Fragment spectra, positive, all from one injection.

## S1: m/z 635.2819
113.0026 | 6; 128.0557 | 6; 177.0311 | 6 [C11H6NaO+]; 184.0516 | 6; 189.0517 | 16 [C9H10NaO3+]; 195.1031 | 8; 203.0651 | 6; 205.0470 | 15 [C9H10NaO4+]; 215.0666 | 10 [C11H12NaO3+]; 216.0752 | 19; 217.0834 | 41 [C11H14NaO3+]; 218.0921 | 9; 231.0338 | 8 [C5H11O10+]; 233.0764 | 10 [C11H14NaO4+]; 247.0876 | 7; 257.1244 | 6 [C9H21O8+]; 261.1438 | 6 [C14H22NaO3+]; 337.1052 | 6; 367.1854 | 6 [C21H28NaO4+]; 410.1701 | 20; 411.1820 | 16 [C24H27O6+]; 427.1131 | 6; 427.1701 | 32 [C22H28NaO7+]; 441.1950 | 9; 442.2015 | 7; 443.1965 | 11; 446.1515 | 6; 635.2836 | 100 [C34H44NaO10+ (precursor)]
Assignment: Likely formula C34H44O10 ([M+Na]+, ion C34H44NaO10+). This scan alone may not settle the call. Confidence 0.91. It comes off at 394 s.

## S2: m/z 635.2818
135.0900 | 5; 177.0961 | 3; 189.0499 | 58; 190.0549 | 6; 193.0880 | 4; 195.1000 | 6; 203.0636 | 7; 205.0435 | 7; 215.0653 | 31; 216.0740 | 29; 217.0828 | 48 [C11H14NaO3+]; 218.0924 | 7; 219.0957 | 4; 229.0806 | 7; 233.0766 | 5 [C11H14NaO4+]; 291.2343 | 4; 400.1463 | 3; 407.1800 | 5 [C23H28NaO5+]; 410.1698 | 19; 411.1654 | 4; 414.1678 | 6; 425.1889 | 4; 427.1714 | 22; 428.1732 | 5; 429.1841 | 6; 441.1905 | 18; 442.1962 | 18; 635.2840 | 100 [C34H44NaO10+ (precursor)]
Assignment: Likely formula C34H44O10 ([M+Na]+, ion C34H44NaO10+). Confidence 0.93. It comes off at 395 s.

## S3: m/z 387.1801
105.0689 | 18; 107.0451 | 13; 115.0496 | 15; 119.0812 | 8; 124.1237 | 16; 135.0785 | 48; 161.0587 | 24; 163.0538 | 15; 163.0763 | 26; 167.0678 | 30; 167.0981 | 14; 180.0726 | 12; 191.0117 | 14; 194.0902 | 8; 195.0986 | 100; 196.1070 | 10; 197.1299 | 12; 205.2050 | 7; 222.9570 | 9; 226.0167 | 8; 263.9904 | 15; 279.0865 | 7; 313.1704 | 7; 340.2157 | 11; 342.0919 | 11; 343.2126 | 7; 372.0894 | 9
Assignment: Ion formula probably C22H27O6+. This scan alone may not settle the call. Much of the strong signal is not assigned to this ion. It comes off at 397 s.

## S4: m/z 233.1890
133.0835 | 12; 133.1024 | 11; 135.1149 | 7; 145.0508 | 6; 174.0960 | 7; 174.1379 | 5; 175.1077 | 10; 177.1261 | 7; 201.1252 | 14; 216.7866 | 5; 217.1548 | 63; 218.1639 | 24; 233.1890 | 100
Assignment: The ion is C16H25O+. This scan alone may not settle the call. It comes off at 398 s.

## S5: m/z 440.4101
95.0846 | 9 [C7H11+]; 102.0869 | 11; 108.0868 | 6; 109.1030 | 8; 121.0945 | 8; 134.0562 | 6; 147.1141 | 17; 159.1170 | 10 [C12H15+]; 173.1380 | 9; 201.1669 | 5; 203.1477 | 6; 207.1738 | 5 [C14H23O+]; 229.1986 | 6; 241.1840 | 5; 270.1848 | 5; 283.2630 | 43 [C18H35O2+]; 283.3358 | 5 [C20H43+]; 284.2661 | 26; 288.1677 | 5; 300.2886 | 12 [C18H38NO2+]; 340.2698 | 13; 340.3195 | 100 [C21H42NO2+]; 340.3882 | 5; 341.3322 | 5; 366.3381 | 5 [C23H44NO2+ (loss of C4H10O)]; 387.1150 | 5; 406.3101 | 5; 440.4093 | 7 [C27H54NO3+ (precursor)]
Assignment: Ion formula probably C27H54NO3+. Confidence 0.83. It comes off at 405 s.

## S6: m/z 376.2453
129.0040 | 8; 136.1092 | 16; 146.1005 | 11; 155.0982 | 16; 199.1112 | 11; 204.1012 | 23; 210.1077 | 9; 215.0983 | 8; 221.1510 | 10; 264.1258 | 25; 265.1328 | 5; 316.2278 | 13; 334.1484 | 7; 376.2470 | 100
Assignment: Ion formula probably C20H35NNaO4+. This scan alone may not settle the call. It comes off at 415 s.

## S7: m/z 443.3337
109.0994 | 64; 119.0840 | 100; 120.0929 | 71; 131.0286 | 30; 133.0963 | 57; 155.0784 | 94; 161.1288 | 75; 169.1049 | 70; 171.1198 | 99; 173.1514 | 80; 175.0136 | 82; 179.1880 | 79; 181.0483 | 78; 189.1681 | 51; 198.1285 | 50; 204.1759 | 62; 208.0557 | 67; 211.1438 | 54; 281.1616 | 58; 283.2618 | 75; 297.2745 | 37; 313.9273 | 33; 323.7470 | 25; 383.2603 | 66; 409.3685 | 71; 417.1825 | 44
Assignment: Losses from the precursor: C6H10O4 to 297.2745. Small ions: 133.0963 C5H13N2O2+. It comes off at 418 s.

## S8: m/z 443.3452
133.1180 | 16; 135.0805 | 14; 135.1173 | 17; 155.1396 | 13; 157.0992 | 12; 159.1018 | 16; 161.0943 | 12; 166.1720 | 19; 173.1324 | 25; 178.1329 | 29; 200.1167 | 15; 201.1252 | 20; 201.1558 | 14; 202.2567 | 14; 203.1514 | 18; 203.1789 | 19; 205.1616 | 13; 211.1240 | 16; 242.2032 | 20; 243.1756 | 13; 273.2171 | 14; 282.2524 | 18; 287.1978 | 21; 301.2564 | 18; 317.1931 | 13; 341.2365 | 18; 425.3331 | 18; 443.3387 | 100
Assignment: Losses from the precursor: H2O to 425.3331. Small ions: 173.1324 C13H17+, 135.1173 C10H15+. It comes off at 421 s.

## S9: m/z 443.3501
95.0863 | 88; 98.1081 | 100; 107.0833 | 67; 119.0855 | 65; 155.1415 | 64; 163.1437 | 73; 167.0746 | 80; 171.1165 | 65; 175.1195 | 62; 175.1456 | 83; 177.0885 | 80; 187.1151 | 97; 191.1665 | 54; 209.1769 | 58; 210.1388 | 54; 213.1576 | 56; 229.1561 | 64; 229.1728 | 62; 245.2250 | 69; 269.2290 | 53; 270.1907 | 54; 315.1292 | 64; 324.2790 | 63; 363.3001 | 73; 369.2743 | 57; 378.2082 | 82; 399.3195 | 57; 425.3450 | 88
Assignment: Ion formula probably C29H47O3+. It comes off at 422 s.

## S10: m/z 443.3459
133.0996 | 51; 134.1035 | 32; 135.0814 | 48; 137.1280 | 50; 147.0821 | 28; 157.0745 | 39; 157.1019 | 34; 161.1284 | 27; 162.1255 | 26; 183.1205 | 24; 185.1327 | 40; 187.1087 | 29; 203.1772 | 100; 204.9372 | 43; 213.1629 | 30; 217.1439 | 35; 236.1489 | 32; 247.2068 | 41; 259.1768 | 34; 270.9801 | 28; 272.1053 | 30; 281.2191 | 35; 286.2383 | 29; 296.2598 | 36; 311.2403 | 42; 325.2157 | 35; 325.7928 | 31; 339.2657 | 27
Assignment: Small ions: 157.1019 C12H13+, 135.0814 C9H11O+. It comes off at 423 s.

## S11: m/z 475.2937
161.0989 | 21; 177.0907 | 12; 202.1157 | 11; 237.1638 | 12 [C18H21+]; 247.0397 | 6; 251.0468 | 100; 252.0486 | 10; 256.1363 | 17; 297.2575 | 16 [C22H33+]; 302.1496 | 8; 307.0658 | 15; 307.1104 | 42 [C16H20O4P+]; 308.1203 | 13; 363.1741 | 56 [C20H28O4P+]; 363.2403 | 10; 364.1305 | 15; 365.1774 | 14; 385.2301 | 12; 420.3188 | 11; 424.3231 | 6; 432.3018 | 11; 461.2311 | 10
Assignment: Ion formula probably C28H44O4P+. This scan alone may not settle the call. Confidence 0.79. It comes off at 430 s.
Chance of each structure for C28H43O4P [M+H]+: 0.21 CC(C)(C)CC(C)(C)c1ccc(OP(=O)(O)Oc2ccc(C(C)(C)CC(C)(C)C)cc2)cc1 | 0.10 bis(2,4-ditert-butylphenyl) hydrogen phosphate, CC(C)(C)c1ccc(OP(=O)(O)Oc2ccc(C(C)(C)C)cc2C(C)(C)C)c(C(C)(C)C)c1 | 0.03 bis(4-tert-butylphenyl) 2-ethylhexyl phosphate, CCCCC(CC)COP(=O)(Oc1ccc(C(C)(C)C)cc1)Oc1ccc(C(C)(C)C)cc1 | 0.03 bis(4-octylphenyl) hydrogen phosphate, CCCCCCCCc1ccc(OP(=O)(O)Oc2ccc(CCCCCCCC)cc2)cc1 | 0.63 something else

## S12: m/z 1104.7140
123.1173 | 6 [C9H15+]; 199.1418 | 7; 216.1018 | 7 [C13H14NO2+]; 247.2419 | 10 [C18H31+]; 265.2890 | 8 [C19H37+]; 266.2509 | 7; 282.2742 | 8; 337.2092 | 7; 383.3786 | 6; 552.5182 | 7; 581.2089 | 7; 617.2961 | 8; 634.6150 | 7 [C41H80NO3+]; 644.0293 | 7; 664.6118 | 6; 665.6274 | 7; 665.6546 | 8; 680.6415 | 8; 682.6376 | 100; 682.9214 | 7; 683.6417 | 58; 684.6470 | 8; 686.5008 | 9; 733.1473 | 8; 811.2976 | 9; 844.5480 | 7 [C41H83NO14P+]; 944.0311 | 6; 1065.0240 | 7
Assignment: Ion formula probably C54H107NO19P+. Confidence 0.58. It comes off at 437 s.
Chance of each structure for C54H106NO19P [M+H]+: 0.20 MIPC-D (C24), CCCCCCCCCCCCCCCCCCCCCC(O)C(O)C(=O)NC(COP(=O)(O)OC1C(O)C(O)C(O)C(O)C1OC1OC(CO)C(O)C(O)C1O)C(O)C(O)CCCCCCCCCCCCCC | 0.80 something else

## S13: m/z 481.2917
135.1168 | 7 [C10H15+]; 190.1262 | 4; 193.0835 | 7 [C9H14NaO3+]; 203.1706 | 5; 291.1328 | 7; 331.1529 | 3; 355.2242 | 56; 356.2243 | 4; 384.3532 | 4; 449.1249 | 4; 479.3186 | 4; 481.2925 | 100 [C28H42NaO5+ (precursor)]
Assignment: Likely formula C28H42O5 ([M+Na]+, ion C28H42NaO5+). Class: Prenol lipids. This scan alone may not settle the call. Confidence 0.78. It comes off at 439 s.
Chance of each structure for C28H42O5 [M+Na]+: 0.29 Chaxine B, CC(C)C(C)C=CC(C)C1CCC2C(=CC(=O)OC3(C)CCC(O)CC3=O)C(=O)CCC21C | 0.04 CC(C)C(C)C=CC(C)C1CCC2C(=CC(=O)OC3CCC(C)(O)C(=O)C3)C(=O)CCC21C | 0.67 something else

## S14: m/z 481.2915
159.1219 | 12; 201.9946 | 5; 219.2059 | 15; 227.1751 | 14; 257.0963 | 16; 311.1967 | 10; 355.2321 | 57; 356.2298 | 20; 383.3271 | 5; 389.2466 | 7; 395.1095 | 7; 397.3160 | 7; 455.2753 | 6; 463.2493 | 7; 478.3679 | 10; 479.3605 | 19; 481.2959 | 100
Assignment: Ion formula probably C28H42NaO5+. This scan alone may not settle the call. It comes off at 441 s.

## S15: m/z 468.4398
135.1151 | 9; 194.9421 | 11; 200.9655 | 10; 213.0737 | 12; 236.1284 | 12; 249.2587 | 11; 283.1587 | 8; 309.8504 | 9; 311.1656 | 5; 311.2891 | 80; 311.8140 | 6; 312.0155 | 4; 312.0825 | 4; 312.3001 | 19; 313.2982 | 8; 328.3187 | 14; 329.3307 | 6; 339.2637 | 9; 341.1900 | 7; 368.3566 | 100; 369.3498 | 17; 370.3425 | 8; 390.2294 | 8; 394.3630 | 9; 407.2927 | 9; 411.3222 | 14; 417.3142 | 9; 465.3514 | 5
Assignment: Ion formula probably C29H58NO3+. Much of the strong signal is not assigned to this ion. It comes off at 443 s.

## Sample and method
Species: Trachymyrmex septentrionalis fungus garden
MS platform: maXis
Preparation in this study: Fungus gardens extracted with dichloromethane:methanol 2:1; UltiMate 3000 UPLC, Kinetex C18 1.7 um 50x2.1 mm column, maXis Q-TOF, ESI positive.
Latitude and longitude as deposited: 30.34 N, 84.25 W
Method: reverse phase C18, ESI positive, maXis Q-TOF
Extract: dichloromethane-methanol 2:1
Material: fungus garden
Data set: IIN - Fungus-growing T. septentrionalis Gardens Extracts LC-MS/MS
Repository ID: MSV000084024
